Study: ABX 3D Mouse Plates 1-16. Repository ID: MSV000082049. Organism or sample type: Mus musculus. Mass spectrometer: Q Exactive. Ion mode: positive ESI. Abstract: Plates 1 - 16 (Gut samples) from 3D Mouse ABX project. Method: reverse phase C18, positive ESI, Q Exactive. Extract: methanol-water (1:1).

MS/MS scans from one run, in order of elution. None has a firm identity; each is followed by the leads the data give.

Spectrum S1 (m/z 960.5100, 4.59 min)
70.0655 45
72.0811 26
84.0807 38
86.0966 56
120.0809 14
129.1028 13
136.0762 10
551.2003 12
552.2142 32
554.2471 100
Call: By mass alone: 136.0762 C8H10NO+, 129.1028 C6H13N2O+, 120.0809 C8H10N+, 86.0966 C5H12N+, 84.0807 C5H10N+, 72.0811 C4H10N+, 70.0655 C4H8N+.

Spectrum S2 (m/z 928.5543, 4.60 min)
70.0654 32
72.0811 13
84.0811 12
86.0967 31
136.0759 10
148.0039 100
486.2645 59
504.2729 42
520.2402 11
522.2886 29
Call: By mass alone: 136.0759 C8H10NO+, 86.0967 C5H12N+, 84.0811 C5H10N+, 72.0811 C4H10N+, 70.0654 C4H8N+.

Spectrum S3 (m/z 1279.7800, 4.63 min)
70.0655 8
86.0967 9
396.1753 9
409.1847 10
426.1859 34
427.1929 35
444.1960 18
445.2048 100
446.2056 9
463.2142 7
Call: By mass alone: 86.0967 C5H12N+, 70.0655 C4H8N+.

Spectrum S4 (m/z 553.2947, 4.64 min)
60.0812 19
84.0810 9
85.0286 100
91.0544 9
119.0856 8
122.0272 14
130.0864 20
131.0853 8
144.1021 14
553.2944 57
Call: Candidate ion formulas, none certain: C28H45N2O7S+ 0.57. Under C28H45N2O7S+: fragment formulas: 144.1021 C7H14NO2+, 131.0853 C10H11+, 130.0864 C6H12NO2+, 122.0272 C3H8NO2S+, 119.0856 C9H11+, 91.0544 C7H7+, 85.0286 C4H5O2+, 84.0810 C5H10N+, 60.0812 C3H10N+.

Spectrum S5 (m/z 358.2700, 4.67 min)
81.0701 52 C6H9+
95.0855 54 C7H11+
105.0699 49 C8H9+
146.1048 44
159.1175 60 C12H15+
160.1204 100
162.1360 44
339.2597 64
341.2480 43
358.2729 98 C18H36N3O4+ (precursor)
Call: Likely formula C18H35N3O4 ([M+H]+, ion C18H36N3O4+). A better scan would help confirm this.
Chance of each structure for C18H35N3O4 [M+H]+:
  Leu-leu-leu, CC(C)CC(N)C(=O)NC(CC(C)C)C(=O)NC(CC(C)C)C(=O)O 0.12
  Ile-Ile-Ile, CCC(C)C(N)C(=O)NC(C(=O)NC(C(=O)O)C(C)CC)C(C)CC 0.03
  something else 0.85

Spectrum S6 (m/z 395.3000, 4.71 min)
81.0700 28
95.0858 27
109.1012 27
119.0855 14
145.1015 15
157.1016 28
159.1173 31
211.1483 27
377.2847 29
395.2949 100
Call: By mass alone: 159.1173 C12H15+, 157.1016 C12H13+, 145.1015 C11H13+, 119.0855 C9H11+, 109.1012 C8H13+, 95.0858 C7H11+, 81.0700 C6H9+.

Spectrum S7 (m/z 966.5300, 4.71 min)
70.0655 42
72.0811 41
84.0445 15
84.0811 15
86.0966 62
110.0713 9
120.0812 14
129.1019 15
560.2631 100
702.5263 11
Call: By mass alone: 120.0812 C8H10N+, 110.0713 C5H8N3+, 86.0966 C5H12N+, 84.0811 C5H10N+, 84.0445 C4H6NO+, 72.0811 C4H10N+, 70.0655 C4H8N+.

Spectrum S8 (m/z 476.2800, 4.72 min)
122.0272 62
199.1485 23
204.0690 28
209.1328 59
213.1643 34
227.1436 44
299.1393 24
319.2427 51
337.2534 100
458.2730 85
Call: No annotation.

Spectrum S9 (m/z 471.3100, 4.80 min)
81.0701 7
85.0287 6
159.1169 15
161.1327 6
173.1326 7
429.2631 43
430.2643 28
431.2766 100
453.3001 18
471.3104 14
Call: Best ion formula, uncertain: C29H43O5+. A better scan would help confirm this.

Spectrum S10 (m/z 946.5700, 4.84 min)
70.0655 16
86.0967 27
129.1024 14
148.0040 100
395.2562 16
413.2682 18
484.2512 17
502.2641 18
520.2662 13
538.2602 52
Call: By mass alone: 129.1024 C6H13N2O+, 86.0967 C5H12N+, 70.0655 C4H8N+.

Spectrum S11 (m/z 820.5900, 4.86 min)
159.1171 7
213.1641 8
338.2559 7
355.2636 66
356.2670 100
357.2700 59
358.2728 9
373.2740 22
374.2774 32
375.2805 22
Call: By mass alone: 159.1171 C12H15+.

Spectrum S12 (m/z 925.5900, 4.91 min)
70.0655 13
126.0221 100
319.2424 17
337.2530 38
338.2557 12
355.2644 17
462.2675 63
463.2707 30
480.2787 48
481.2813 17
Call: By mass alone: 70.0655 C4H8N+.

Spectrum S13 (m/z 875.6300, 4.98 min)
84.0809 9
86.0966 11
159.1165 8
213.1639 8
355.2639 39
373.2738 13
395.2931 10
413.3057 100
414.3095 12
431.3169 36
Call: By mass alone: 159.1165 C12H15+, 86.0966 C5H12N+, 84.0809 C5H10N+.

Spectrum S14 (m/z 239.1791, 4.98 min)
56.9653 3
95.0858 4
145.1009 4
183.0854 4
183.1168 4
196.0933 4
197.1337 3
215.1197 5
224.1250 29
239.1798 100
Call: Neutral losses: C4H8 to 183.1168. By mass alone: 145.1009 C11H13+, 95.0858 C7H11+.

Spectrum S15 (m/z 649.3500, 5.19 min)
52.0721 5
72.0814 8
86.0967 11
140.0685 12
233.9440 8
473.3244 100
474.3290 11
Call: By mass alone: 86.0967 C5H12N+, 72.0814 C4H10N+.

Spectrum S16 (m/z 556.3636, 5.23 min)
86.0965 8 C5H12N+
104.1070 10 C5H14NO+
120.0809 83 C8H10N+
166.0868 100 C9H12NO2+
209.1334 9 C16H17+
227.1425 10 C16H19O+
319.2433 26 C24H31+
337.2538 47 C24H33O+
497.2266 11
502.3334 22 C33H44NO3+ (loss of 3 H2O)
Call: Tentatively Phe-CA, CC(CCC(=O)NC(Cc1ccccc1)C(=O)O)C1CCC2C3C(O)CC4CC(O)CCC4(C)C3CC(O)C12C (C33H49NO6, [M+H]+). Likely class: Steroids and steroid derivatives.
Chance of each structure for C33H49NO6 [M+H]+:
  Phe-CA, CC(CCC(=O)NC(Cc1ccccc1)C(=O)O)C1CCC2C3C(O)CC4CC(O)CCC4(C)C3CC(O)C12C 0.52
  something else 0.48

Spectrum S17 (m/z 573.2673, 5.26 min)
199.0226 3
397.2357 100 C23H34NaO4+
398.2394 17
573.2665 12 C29H42NaO10+ (precursor)
Call: Best ion formula, uncertain: C29H42NaO10+.

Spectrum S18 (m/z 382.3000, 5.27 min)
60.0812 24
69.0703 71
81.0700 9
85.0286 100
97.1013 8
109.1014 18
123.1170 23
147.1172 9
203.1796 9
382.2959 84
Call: By mass alone: 147.1172 C11H15+, 123.1170 C9H15+, 109.1014 C8H13+, 97.1013 C7H13+, 85.0286 C4H5O2+, 81.0700 C6H9+, 69.0703 C5H9+, 60.0812 C3H10N+.

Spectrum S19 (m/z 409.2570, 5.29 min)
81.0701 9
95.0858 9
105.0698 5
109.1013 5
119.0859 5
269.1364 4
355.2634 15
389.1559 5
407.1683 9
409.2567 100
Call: By mass alone: 119.0859 C9H11+, 109.1013 C8H13+, 105.0698 C8H9+, 95.0858 C7H11+, 81.0701 C6H9+.

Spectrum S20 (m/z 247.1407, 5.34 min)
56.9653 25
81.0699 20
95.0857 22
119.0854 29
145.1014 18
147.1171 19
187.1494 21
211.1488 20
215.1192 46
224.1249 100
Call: Best ion formula, uncertain: C9H19N4O4+. This spectrum alone may not be enough to confirm it. Much of the strong signal is not assigned to this ion.

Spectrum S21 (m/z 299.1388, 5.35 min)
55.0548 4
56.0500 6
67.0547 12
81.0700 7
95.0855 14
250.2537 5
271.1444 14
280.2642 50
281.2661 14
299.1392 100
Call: Best ion formula, uncertain: C17H19N2O3+. A better scan would help confirm this.

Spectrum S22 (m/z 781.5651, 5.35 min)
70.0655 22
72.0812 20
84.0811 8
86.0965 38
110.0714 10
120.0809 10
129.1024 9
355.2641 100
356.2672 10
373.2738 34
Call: By mass alone: 129.1024 C6H13N2O+, 120.0809 C8H10N+, 110.0714 C5H8N3+, 86.0965 C5H12N+, 84.0811 C5H10N+, 72.0812 C4H10N+, 70.0655 C4H8N+.

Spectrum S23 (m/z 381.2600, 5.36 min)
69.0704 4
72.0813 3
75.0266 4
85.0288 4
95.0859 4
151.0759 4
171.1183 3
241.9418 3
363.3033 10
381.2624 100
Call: By mass alone: 151.0759 C9H11O2+, 95.0859 C7H11+, 85.0288 C4H5O2+, 72.0813 C4H10N+, 69.0704 C5H9+.

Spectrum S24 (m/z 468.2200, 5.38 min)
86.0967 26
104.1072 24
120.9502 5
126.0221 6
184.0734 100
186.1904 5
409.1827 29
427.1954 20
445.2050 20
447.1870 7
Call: By mass alone: 104.1072 C5H14NO+, 86.0967 C5H12N+. Candidate ion formulas, none certain: C21H35NNaO9+ 0.37; C27H34NO4S+ 0.36.

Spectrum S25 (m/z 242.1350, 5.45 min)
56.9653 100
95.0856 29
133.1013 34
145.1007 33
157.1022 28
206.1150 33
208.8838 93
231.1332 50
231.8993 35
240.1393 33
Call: Neutral losses: 2 H2O to 206.1150.

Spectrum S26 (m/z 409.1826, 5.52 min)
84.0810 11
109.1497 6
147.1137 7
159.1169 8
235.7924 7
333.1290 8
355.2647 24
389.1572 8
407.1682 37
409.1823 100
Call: By mass alone: 159.1169 C12H15+, 84.0810 C5H10N+.

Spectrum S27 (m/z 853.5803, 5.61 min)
431.2778 33 C24H40NaO5+
432.2818 5
445.2930 100 C25H42NaO5+
446.2966 11
Call: Best ion formula, uncertain: C49H82NaO10+. Another ion of the same compound would help confirm this.

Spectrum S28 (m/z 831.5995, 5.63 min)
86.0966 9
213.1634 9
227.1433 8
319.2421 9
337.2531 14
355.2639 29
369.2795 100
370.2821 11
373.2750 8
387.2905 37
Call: By mass alone: 86.0966 C5H12N+.

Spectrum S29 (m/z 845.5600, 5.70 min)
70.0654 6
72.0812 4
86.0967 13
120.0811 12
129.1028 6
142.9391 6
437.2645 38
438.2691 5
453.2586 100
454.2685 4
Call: By mass alone: 129.1028 C6H13N2O+, 120.0811 C8H10N+, 86.0967 C5H12N+, 70.0654 C4H8N+.

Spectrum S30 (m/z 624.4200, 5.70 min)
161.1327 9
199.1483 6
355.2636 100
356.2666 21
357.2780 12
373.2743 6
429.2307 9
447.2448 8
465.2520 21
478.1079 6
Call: By mass alone: 161.1327 C12H17+.

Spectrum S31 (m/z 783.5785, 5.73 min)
70.0653 8
86.0966 9
107.0857 4
184.0737 10
213.1639 4 C16H21+
339.2691 4
355.2640 100 C24H35O2+
356.2678 17
357.2796 25 C24H37O2+
373.2746 33 C24H37O3+
Call: Best ion formula, uncertain: C48H79O8+.

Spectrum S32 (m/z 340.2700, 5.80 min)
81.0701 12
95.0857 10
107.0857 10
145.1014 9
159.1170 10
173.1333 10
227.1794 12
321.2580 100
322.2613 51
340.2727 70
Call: By mass alone: 107.0857 C8H11+, 95.0857 C7H11+, 81.0701 C6H9+.

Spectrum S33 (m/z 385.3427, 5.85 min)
67.0546 53 C5H7+
79.0545 48 C6H7+
81.0701 33 C6H9+
84.0810 100 C5H10N+
85.0286 33 C4H5O2+
91.0543 36 C7H7+
93.0699 46 C7H9+
129.1024 60 C6H13N2O+
130.0864 38 C6H12NO2+
385.3477 47
Call: Likely formula C22H44N2O3 ([M+H]+, ion C22H45N2O3+).
Chance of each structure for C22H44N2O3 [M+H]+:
  2-amino-6-(hexadecanoylamino)hexanoic acid, CCCCCCCCCCCCCCCC(=O)NCCCCC(N)C(=O)O 0.14
  something else 0.86

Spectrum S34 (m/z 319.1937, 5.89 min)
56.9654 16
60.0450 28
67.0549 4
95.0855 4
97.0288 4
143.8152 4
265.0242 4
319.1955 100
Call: By mass alone: 97.0288 C5H5O2+, 95.0855 C7H11+, 67.0549 C5H7+, 60.0450 C2H6NO+.
